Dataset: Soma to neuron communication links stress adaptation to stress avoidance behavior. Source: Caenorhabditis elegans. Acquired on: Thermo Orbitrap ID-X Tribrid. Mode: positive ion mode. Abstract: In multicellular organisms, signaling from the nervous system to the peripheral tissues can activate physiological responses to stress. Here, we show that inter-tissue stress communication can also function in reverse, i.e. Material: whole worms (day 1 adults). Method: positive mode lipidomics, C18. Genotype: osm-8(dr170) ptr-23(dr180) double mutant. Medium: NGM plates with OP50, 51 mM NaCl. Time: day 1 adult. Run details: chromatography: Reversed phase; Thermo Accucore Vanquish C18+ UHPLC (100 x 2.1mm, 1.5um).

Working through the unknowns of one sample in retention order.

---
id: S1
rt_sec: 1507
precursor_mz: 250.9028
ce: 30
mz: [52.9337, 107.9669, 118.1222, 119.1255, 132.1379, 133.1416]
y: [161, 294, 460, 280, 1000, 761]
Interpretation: No confident match or formula. The spectrum may be mixed.

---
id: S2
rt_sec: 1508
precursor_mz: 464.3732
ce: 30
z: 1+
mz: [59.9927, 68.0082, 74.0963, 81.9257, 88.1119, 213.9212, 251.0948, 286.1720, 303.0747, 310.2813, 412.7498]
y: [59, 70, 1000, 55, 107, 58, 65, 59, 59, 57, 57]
label: [null, null, "C4H12N+", null, "C5H14N+", null, null, null, null, null, null]
Interpretation: Best ion formula, uncertain: C28H50NO4+. Estimated probability 0.68.

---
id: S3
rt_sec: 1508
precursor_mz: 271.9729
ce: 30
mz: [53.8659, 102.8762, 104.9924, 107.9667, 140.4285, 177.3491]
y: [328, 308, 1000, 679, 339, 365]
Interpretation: Probably not a sample metabolite as such: salt cluster ion, C4H6NO7Na4+. A better scan would help confirm this. Estimated probability 0.93.

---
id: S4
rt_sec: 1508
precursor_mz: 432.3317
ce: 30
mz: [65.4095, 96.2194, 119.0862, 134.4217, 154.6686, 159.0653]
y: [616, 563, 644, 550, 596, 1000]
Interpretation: Best ion formula, uncertain: C23H46NO6+. A better scan would help confirm this. Some main peaks are unassigned, so the spectrum may be mixed.

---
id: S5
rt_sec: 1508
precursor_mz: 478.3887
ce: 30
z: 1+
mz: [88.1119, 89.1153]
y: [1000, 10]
label: ["C5H14N+", null]
Interpretation: Composition C29H52NO4+; not identified further. Class: Steroids and steroid derivatives. A better scan would help confirm this. Estimated probability 0.90.

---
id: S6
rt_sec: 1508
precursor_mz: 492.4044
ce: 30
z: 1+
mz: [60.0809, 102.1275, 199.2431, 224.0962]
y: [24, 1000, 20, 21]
label: [null, "C6H16N+", null, null]
Interpretation: Best ion formula, uncertain: C30H54NO4+. Estimated probability 0.76.

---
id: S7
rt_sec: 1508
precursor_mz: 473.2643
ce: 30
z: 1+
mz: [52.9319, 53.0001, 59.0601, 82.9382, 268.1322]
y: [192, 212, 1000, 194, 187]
label: [null, null, "C2H7N2+", null, "C17H18NO2+"]
Interpretation: Best ion formula, uncertain: C26H37N2O6+. Estimated probability 0.60.

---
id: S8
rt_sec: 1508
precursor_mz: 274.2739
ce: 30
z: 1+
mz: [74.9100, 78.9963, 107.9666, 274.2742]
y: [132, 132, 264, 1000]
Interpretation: Best ion formula, uncertain: C16H36NO2+.

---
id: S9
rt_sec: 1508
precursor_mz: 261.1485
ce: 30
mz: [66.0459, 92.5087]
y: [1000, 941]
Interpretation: Composition C16H21O3+; not identified further. Another ion of the same compound would help confirm this. Estimated probability 0.98.

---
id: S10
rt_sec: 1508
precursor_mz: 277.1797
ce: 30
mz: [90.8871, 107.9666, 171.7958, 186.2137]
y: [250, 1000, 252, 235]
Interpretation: Best ion formula, uncertain: C17H25O3+. Another ion of the same compound would help confirm this. Some main peaks are unassigned, so the spectrum may be mixed. The spectrum may be mixed.

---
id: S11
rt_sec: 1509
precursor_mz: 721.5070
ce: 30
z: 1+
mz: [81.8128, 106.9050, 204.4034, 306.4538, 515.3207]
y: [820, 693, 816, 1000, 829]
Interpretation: Best ion formula, uncertain: C36H74NaO12+. Another ion of the same compound would help confirm this. Some main peaks are unassigned, so the spectrum may be mixed.

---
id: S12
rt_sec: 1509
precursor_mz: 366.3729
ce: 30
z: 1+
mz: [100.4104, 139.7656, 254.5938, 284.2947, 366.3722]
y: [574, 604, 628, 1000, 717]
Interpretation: Best ion formula, uncertain: C24H48NO+. A better scan would help confirm this. Some main peaks are unassigned, so the spectrum may be mixed.

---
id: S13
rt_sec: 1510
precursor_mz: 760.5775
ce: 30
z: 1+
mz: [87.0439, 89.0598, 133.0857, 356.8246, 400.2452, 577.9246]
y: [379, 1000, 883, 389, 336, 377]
label: ["C4H7O2+", "C4H9O2+", "C6H13O3+", null, "C21H36O7+•", null]
Interpretation: Best ion formula, uncertain: C38H82NO13+. Estimated probability 0.67.
Ranked candidates for C38H78O13 [M+NH4]+: 0.22 CCCCCCCCCCCCCCOCCOCCOCCOCCOCCOCCOCCOCCOCCOCCOCCOCCO | 0.78 not listed

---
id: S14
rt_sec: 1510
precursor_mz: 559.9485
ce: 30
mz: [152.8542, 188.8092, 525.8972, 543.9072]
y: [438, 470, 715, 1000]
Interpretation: Reads as inorganic or metal-containing ion. Estimated probability 0.65.

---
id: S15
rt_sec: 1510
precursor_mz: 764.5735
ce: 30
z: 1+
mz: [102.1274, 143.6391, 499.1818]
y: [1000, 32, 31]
label: ["C6H16N+", null, null]
Interpretation: Best ion formula, uncertain: C37H82NO14+. Another ion of the same compound would help confirm this. Estimated probability 0.51.
